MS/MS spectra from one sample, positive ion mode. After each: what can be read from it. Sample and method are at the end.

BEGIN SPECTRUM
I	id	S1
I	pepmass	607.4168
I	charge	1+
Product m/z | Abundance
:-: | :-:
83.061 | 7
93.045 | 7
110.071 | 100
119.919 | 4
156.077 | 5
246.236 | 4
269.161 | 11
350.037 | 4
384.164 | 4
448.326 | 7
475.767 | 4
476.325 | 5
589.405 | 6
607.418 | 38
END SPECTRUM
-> Tentative composition C31H55N6O6+. (p = 0.57). tR 6.6 min.
Peak assignments: 83.061: C4H7N2+ | 93.045: C5H5N2+ | 110.071: C5H8N3+ | 156.077: C6H10N3O2+ | 269.161: C12H21N4O3+ | 448.326: C24H42N5O3+ | 589.405: C31H53N6O5+ | 607.418: precursor

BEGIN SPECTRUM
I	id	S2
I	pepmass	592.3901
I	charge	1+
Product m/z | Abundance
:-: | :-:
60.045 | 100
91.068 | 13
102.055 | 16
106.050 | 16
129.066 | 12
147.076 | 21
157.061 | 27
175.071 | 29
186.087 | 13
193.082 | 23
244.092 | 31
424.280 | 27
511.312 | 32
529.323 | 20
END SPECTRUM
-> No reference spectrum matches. No confident formula. Small ions: 157.061 C6H9N2O3+, 147.076 C5H11N2O3+, 129.066 C5H9N2O2+, 106.050 C3H8NO3+, 102.055 C4H8NO2+, 60.045 C2H6NO+. tR 6.8 min.

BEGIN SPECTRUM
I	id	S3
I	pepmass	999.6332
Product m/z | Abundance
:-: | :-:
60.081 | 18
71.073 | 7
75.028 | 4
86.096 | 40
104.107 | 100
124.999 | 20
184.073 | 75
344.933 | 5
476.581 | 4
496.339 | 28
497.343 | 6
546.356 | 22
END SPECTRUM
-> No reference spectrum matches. No confident formula. Small ions: 104.107 C5H14NO+, 86.096 C5H12N+, 60.081 C3H10N+. tR 7.6 min.

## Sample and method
Sample origin: Mus musculus
MS platform: Q Exactive
Genotype: wild type
Extract: 70% methanol
Material: duodenum
Title: BAAT knockout mouse metabolome
Accession: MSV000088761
